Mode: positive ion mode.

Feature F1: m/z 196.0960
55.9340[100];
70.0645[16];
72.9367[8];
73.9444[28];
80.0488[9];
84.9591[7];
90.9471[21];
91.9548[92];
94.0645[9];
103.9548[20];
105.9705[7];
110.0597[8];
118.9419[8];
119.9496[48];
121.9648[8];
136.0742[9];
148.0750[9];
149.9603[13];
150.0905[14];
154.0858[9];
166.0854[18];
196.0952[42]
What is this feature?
The ion is C10H14NO3+. This ion alone may not settle the call. Some main peaks are unassigned, so the spectrum may be mixed. Observed at 8.3 min.

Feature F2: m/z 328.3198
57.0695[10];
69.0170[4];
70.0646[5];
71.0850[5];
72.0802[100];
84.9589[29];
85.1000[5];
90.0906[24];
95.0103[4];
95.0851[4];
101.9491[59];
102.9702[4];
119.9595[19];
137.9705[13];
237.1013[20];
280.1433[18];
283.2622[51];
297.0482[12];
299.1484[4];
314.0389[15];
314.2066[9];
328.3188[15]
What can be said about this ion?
Likely formula C20H41NO2 ([M+H]+, ion C20H42NO2+). Observed at 8.4 min.

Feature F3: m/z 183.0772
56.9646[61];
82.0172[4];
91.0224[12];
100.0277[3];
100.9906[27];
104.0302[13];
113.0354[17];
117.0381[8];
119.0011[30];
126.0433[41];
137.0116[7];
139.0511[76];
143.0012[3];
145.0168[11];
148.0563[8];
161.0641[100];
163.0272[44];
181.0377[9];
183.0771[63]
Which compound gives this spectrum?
The ion is C11H12NaO+. This ion alone may not settle the call. Some main peaks are unassigned, so the spectrum may be mixed. Observed at 8.6 min.

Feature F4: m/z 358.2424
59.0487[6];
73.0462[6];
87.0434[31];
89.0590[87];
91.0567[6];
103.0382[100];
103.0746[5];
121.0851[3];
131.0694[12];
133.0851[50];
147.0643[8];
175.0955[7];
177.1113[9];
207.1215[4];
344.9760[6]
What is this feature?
Tentative composition C15H36NO8+. Observed at 8.6 min.
Fragment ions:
- 59.0487 C3H7O+
- 87.0434 C4H7O2+
- 89.0590 C4H9O2+
- 103.0382 C4H7O3+
- 103.0746 C5H11O2+
- 131.0694 C6H11O3+
- 133.0851 C6H13O3+
- 147.0643 C6H11O4+
- 175.0955 C8H15O4+
- 177.1113 C8H17O4+

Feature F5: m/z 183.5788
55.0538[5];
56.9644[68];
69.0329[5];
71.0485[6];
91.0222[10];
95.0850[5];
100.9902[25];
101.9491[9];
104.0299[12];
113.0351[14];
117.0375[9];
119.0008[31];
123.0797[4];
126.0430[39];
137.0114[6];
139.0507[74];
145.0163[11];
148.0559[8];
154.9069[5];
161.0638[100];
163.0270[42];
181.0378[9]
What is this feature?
Formula: undetermined. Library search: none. Observed at 8.6 min.

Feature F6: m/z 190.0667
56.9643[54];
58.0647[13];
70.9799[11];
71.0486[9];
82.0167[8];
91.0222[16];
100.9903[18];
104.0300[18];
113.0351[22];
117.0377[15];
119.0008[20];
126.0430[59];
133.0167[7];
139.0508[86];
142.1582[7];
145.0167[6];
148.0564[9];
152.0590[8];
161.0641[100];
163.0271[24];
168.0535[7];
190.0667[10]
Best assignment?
Small ions: 58.0647 C3H8N+. Formula: undetermined. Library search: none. Observed at 8.6 min.

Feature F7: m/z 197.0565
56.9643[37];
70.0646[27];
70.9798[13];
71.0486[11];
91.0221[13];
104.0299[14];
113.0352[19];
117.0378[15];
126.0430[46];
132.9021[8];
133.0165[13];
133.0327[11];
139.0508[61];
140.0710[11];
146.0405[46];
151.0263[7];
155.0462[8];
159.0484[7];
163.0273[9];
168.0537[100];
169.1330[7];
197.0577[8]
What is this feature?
Small ions: 71.0486 C4H7O+, 70.0646 C4H8N+. Commonly read as 70.0646 (proline immonium), though other structures fit. Formula: undetermined. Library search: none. Observed at 8.6 min.

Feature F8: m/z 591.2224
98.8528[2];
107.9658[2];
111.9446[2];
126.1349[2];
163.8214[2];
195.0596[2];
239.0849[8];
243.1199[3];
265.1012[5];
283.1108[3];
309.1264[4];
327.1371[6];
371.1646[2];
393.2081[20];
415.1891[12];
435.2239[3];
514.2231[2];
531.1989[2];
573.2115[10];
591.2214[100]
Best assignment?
Mass differences fit C2H4O2 to 531.1989, C6H8O6 to 415.1891. Ranked ion formulas (unconfirmed): C29H36N4NaO6S+ (score 0.15, explains 86%). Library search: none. Observed at 8.7 min.

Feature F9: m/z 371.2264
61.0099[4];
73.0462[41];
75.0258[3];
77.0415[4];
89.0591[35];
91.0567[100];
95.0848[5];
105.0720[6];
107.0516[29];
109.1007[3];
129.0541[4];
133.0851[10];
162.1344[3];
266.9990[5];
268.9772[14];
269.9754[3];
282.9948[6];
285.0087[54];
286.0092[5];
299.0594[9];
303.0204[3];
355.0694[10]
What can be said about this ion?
Likely siloxane background ion. Observed at 8.7 min.

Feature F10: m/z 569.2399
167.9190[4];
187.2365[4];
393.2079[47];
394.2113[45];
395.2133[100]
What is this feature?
The ion is C22H42NaO15+. This ion alone may not settle the call. Observed at 8.7 min.

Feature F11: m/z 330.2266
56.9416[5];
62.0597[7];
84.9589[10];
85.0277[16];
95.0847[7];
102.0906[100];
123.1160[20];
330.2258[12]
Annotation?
Likely formula C17H31NO5 ([M+H]+, ion C17H32NO5+). Class: Fatty Acyls. Observed at 8.7 min.
Fragment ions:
- 62.0597 C2H8NO+
- 85.0277 C4H5O2+
- 95.0847 C7H11+
- 102.0906 C5H12NO+
- 123.1160 C9H15+
- 330.2258 C17H32NO5+ precursor
Ranked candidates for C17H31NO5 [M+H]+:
- 0.20 CCOC(=O)CCC(=O)OC1CC(C)(C)N(CCO)C(C)(C)C1 (in silico)
- 0.03 CCOC(=O)CCC(=O)OC(C)N1C(C)(C)CC(O)CC1(C)C
- 0.77 other

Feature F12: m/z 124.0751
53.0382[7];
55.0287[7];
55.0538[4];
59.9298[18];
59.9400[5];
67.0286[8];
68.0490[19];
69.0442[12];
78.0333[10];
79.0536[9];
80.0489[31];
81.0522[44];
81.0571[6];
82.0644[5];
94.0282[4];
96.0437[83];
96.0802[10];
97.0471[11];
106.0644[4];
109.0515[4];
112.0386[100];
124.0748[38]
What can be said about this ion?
Likely formula C7H9NO ([M+H]+, ion C7H10NO+). Observed at 8.8 min.

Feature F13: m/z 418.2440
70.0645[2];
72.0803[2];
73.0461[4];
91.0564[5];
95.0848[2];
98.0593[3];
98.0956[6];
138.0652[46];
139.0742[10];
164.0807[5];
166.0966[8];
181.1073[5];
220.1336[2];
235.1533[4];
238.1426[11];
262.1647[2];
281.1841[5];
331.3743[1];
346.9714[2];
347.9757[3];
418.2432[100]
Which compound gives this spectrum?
[M+H]+ of C21H31N5O4; a weak lead is O=C1CC2(CCCC2)C(O)C(=O)N1CCCCN1CCN(c2ncc(O)cn2)CC1 or something close to it. Class: Diazinanes. Observed at 9.0 min.
Fragment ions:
- 70.0645 C4H8N+
- 72.0803 C4H10N+
- 95.0848 C7H11+
- 98.0593 C5H8NO+
- 98.0956 C6H12N+
- 138.0652 C6H8N3O+
- 139.0742 C8H11O2+
- 164.0807 C8H10N3O+
- 166.0966 C8H12N3O+
- 181.1073 C8H13N4O+
- 235.1533 C12H19N4O+
- 238.1426 C13H20NO3+
- 262.1647 C13H20N5O+
- 281.1841 C15H25N2O3+
- 418.2432 C21H32N5O4+ precursor
Ranked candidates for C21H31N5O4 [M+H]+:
- 0.28 O=C1CC2(CCCC2)C(O)C(=O)N1CCCCN1CCN(c2ncc(O)cn2)CC1
- 0.07 O=C1CC2(CCCC2)C(C(=O)NCCCCN2CCN(c3ncc(O)cn3)CC2)O1 (in silico)
- 0.65 other

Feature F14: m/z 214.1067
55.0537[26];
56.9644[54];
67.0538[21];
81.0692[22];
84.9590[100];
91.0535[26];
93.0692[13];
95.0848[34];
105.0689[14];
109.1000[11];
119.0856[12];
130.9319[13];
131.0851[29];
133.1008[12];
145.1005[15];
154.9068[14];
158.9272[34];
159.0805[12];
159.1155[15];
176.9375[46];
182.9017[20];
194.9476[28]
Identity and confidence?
Tentative composition C10H16NO4+. The call may need more than this one scan. Some main peaks are unassigned, so the spectrum may be mixed. Observed at 9.1 min.

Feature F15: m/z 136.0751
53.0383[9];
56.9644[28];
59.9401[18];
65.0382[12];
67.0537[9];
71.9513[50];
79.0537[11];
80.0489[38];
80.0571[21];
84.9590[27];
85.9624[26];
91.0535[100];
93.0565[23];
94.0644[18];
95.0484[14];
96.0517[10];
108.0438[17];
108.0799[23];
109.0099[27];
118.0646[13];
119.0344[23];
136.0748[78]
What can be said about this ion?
The ion is C8H10NO+. Observed at 9.1 min.

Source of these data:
Organism or sample type: Homo sapiens
Acquired on: Orbitrap Fusion Lumos
Study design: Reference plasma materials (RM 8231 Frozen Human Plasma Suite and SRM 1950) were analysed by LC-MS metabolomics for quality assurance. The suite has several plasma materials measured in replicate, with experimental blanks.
Extract: cold ethanol protein precipitation
Group: suite 2 material C
Material: plasma (NIST RM 8231 suite)
Method: C18 HSS T3, positive mode
Title: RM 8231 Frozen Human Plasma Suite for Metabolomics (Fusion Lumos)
